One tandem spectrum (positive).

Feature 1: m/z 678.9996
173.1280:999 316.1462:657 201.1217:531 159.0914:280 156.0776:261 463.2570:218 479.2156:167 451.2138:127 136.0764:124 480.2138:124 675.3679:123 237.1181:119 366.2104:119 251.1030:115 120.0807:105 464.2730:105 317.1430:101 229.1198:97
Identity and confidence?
Fragments with one fitting formula: 136.0764 C8H10NO+. It comes off at 5.1 min.

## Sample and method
Organism: Mus musculus
MS platform: maXis
Method: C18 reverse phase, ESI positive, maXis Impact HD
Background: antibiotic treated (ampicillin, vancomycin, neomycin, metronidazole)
Treatment: gavage of Taurocholic acid
Health: healthy
Material: caecum
Extract: methanol-water (7:3)
Data set: Antibiotic Mice All Tissue
